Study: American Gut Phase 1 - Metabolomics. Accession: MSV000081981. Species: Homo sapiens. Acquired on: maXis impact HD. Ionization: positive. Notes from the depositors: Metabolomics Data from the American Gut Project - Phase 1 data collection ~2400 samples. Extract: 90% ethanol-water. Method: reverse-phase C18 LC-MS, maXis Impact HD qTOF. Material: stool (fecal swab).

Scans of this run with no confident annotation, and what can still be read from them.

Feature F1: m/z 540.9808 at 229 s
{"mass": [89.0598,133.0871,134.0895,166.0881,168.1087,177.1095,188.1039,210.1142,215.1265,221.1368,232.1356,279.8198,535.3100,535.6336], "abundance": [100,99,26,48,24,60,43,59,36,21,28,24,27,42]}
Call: By mass alone: 89.0598 C4H9O2+.

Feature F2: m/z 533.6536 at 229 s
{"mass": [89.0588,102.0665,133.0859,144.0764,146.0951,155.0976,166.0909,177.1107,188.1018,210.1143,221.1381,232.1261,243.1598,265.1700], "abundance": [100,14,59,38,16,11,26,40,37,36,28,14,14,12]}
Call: By mass alone: 133.0859 C6H13O3+, 89.0588 C4H9O2+.

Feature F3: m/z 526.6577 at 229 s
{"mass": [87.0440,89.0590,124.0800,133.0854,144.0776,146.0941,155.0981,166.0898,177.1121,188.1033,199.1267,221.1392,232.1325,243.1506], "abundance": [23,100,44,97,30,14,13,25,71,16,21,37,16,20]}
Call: By mass alone: 89.0590 C4H9O2+, 87.0440 C4H7O2+.

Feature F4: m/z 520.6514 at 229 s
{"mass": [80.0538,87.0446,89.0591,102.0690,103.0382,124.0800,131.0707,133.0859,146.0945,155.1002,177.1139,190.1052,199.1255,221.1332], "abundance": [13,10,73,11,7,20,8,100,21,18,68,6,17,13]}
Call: By mass alone: 133.0859 C6H13O3+, 131.0707 C6H11O3+, 103.0382 C4H7O3+, 89.0591 C4H9O2+, 87.0446 C4H7O2+.

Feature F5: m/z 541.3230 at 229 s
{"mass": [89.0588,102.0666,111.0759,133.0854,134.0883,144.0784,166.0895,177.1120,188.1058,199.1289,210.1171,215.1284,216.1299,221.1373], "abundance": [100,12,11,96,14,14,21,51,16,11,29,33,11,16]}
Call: Ion C25H49O12+, likely [M+H]+ of C25H48O12; structure open. A better scan would help confirm this.
Peak formulas, by exact mass: 89.0588: C4H9O2+; 133.0854: C6H13O3+; 177.1120: C8H17O4+; 215.1284: C11H19O4+; 221.1373: C10H21O5+
Ranked candidates for C25H48O12 [M+H]+: O=C(O)CCCCCCCC(=O)OCCOCCOCCOCCOCCOCCOCCOCCO (in silico), p=0.15; other, p=0.85

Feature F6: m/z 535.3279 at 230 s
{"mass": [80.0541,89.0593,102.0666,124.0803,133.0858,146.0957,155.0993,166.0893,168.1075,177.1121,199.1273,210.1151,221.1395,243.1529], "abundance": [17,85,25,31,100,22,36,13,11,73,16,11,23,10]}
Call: Tentative composition C30H47O8+. A better scan would help confirm this.

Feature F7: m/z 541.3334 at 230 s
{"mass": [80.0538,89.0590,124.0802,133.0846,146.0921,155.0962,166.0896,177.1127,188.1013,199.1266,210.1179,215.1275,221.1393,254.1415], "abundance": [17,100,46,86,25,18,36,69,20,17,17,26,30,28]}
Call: Tentative composition C27H50NaO9+. This spectrum alone may not be enough to confirm it.

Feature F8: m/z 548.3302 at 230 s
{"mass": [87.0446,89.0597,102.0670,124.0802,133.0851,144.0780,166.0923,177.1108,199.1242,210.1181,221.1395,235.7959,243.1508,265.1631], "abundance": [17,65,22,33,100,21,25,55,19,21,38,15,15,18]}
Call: By mass alone: 89.0597 C4H9O2+, 87.0446 C4H7O2+.

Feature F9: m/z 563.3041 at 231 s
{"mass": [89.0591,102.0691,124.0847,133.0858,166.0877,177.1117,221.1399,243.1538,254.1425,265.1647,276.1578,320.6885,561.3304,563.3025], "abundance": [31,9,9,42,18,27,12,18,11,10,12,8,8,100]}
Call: Composition C25H48NaO12+; not identified further. Another ion of the same compound would help confirm this.

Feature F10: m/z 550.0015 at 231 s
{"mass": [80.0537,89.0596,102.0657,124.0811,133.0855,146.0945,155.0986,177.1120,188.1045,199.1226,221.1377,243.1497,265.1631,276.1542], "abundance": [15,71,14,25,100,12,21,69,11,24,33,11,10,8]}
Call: By mass alone: 102.0657 C3H8N3O+, 89.0596 C4H9O2+.

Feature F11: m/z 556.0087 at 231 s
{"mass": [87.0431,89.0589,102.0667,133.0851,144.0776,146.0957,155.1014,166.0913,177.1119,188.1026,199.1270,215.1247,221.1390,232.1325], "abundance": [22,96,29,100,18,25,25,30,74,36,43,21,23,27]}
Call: By mass alone: 146.0957 C10H12N+, 89.0589 C4H9O2+, 87.0431 C4H7O2+.

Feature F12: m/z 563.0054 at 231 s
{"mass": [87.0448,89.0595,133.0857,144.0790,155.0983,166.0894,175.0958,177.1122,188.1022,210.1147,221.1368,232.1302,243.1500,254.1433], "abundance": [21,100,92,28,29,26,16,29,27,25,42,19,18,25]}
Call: By mass alone: 89.0595 C4H9O2+, 87.0448 C4H7O2+.

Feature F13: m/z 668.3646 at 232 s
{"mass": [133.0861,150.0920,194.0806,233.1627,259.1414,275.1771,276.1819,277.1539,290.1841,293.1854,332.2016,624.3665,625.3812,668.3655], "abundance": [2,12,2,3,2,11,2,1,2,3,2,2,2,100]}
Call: Tentative composition C35H50N5O8+. Another ion of the same compound would help confirm this.
Peak formulas, by exact mass: 150.0920: C9H12NO+; 194.0806: C10H12NO3+; 277.1539: C15H21N2O3+; 290.1841: C16H24N3O2+; 293.1854: C16H25N2O3+; 332.2016: C23H26NO+; 668.3655: precursor

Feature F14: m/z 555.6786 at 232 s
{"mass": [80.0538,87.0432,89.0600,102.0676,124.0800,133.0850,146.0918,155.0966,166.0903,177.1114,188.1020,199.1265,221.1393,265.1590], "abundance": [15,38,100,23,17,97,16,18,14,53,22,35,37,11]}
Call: By mass alone: 146.0918 C5H12N3O2+, 89.0600 C4H9O2+, 87.0432 C4H7O2+.

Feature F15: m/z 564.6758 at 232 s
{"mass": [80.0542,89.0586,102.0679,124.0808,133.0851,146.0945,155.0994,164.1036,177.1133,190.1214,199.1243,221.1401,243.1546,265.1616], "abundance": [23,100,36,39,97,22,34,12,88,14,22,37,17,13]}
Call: By mass alone: 89.0586 C4H9O2+.

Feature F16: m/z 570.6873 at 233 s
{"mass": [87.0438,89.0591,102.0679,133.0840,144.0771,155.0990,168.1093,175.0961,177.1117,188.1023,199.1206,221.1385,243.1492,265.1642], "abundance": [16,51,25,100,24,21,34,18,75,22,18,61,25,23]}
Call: By mass alone: 89.0591 C4H9O2+, 87.0438 C4H7O2+.

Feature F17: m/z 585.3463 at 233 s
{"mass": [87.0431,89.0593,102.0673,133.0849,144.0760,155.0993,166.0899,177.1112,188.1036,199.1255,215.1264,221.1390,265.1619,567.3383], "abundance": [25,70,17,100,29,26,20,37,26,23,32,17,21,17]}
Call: Ion C27H53O13+, likely [M+H]+ of C27H52O13; structure open.
Peak formulas, by exact mass: 87.0431: C4H7O2+; 89.0593: C4H9O2+; 133.0849: C6H13O3+; 177.1112: C8H17O4+; 215.1264: C11H19O4+; 221.1390: C10H21O5+; 567.3383: C27H51O12+ (loss of H2O)
Ranked candidates for C27H52O13 [M+H]+: O=C(O)CCCCCCCC(=O)OCCOCCOCCOCCOCCOCCOCCOCCOCCO (in silico), p=0.10; C#CCOCCOCCOCCOCCOCCOCCOCCOCCOCCOCCOCCOCCO, p=0.06; other, p=0.84

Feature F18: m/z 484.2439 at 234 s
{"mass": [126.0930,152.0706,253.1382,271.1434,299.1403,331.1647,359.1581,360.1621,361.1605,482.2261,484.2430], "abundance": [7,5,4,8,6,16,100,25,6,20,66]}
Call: Composition C26H34N3O6+; not identified further. Class: Tetrapyrroles and derivatives. A better scan would help confirm this.
Peak formulas, by exact mass: 152.0706: C8H10NO2+; 253.1382: C9H21N2O6+; 271.1434: C16H19N2O2+; 299.1403: C17H19N2O3+; 331.1647: C18H23N2O4+; 359.1581: C19H23N2O5+; 484.2430: precursor

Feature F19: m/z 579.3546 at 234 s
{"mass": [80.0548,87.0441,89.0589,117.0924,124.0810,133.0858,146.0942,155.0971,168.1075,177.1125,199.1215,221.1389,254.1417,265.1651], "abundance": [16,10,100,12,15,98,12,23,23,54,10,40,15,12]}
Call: Tentative composition C32H51O9+. A better scan would help confirm this.
Peak formulas, by exact mass: 87.0441: C4H7O2+; 265.1651: C12H25O6+

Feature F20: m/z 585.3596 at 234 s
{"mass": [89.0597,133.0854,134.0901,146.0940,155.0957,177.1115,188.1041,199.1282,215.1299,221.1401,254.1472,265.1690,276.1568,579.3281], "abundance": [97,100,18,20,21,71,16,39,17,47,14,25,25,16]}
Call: By mass alone: 89.0597 C4H9O2+.

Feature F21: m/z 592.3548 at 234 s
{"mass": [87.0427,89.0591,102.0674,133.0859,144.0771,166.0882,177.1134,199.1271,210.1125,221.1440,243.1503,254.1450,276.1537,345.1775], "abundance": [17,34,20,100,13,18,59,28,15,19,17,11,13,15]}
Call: By mass alone: 133.0859 C6H13O3+, 89.0591 C4H9O2+.

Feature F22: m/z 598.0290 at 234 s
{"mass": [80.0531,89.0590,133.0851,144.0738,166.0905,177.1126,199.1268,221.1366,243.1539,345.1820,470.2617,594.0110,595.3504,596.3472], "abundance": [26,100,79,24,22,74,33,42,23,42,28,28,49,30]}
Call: By mass alone: 89.0590 C4H9O2+.

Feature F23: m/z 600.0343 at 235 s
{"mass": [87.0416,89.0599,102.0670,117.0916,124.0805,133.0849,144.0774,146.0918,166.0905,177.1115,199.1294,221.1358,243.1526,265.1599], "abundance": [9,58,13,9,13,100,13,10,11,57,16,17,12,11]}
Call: By mass alone: 146.0918 C5H12N3O2+, 117.0916 C6H13O2+, 89.0599 C4H9O2+.

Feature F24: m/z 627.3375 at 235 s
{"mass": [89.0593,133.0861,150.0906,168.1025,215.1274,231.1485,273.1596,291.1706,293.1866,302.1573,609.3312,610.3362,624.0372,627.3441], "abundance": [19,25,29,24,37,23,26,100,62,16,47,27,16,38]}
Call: Ion C33H47N4O8+, likely [M+H]+ of C33H46N4O8; structure open. Class: Tetrapyrroles and derivatives.
Peak formulas, by exact mass: 150.0906: C9H12NO+; 168.1025: C9H14NO2+; 231.1485: C14H19N2O+; 273.1596: C16H21N2O2+; 291.1706: C16H23N2O3+; 293.1866: C16H25N2O3+; 302.1573: C12H22N4O5+•; 610.3362: C33H46N4O7+•; 627.3441: precursor

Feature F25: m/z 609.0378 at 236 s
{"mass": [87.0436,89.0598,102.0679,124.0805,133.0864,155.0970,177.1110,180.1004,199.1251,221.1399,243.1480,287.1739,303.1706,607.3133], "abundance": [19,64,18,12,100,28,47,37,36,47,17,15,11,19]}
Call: By mass alone: 133.0864 C6H13O3+, 89.0598 C4H9O2+, 87.0436 C4H7O2+.

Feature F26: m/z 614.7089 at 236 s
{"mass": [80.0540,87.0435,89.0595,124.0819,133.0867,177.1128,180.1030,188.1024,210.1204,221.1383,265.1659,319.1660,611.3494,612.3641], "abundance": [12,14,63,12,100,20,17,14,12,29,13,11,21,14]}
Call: By mass alone: 89.0595 C4H9O2+, 87.0435 C4H7O2+.

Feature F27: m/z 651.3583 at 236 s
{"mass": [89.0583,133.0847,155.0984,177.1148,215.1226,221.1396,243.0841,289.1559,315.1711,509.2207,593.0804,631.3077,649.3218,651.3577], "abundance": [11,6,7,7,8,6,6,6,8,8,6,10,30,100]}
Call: Tentative composition C29H56NaO14+. Another ion of the same compound would help confirm this.

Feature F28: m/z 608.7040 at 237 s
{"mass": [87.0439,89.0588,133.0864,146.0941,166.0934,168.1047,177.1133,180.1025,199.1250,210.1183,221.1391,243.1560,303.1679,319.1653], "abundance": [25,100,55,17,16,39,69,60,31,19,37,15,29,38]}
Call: By mass alone: 133.0864 C6H13O3+, 89.0588 C4H9O2+, 87.0439 C4H7O2+.

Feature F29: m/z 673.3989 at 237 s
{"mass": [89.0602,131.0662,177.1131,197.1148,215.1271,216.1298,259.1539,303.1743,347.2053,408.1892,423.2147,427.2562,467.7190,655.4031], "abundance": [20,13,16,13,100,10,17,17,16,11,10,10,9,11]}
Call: Tentative composition C31H61O15+. A better scan would help confirm this.
Peak formulas, by exact mass: 89.0602: C4H9O2+; 215.1271: C11H19O4+; 259.1539: C13H23O5+; 303.1743: C22H23O+; 347.2053: C17H31O7+
Ranked candidates for C31H60O15 [M+H]+: C#CCOCCOCCOCCOCCOCCOCCOCCOCCOCCOCCOCCOCCOCCOCCO, p=0.10; other, p=0.90
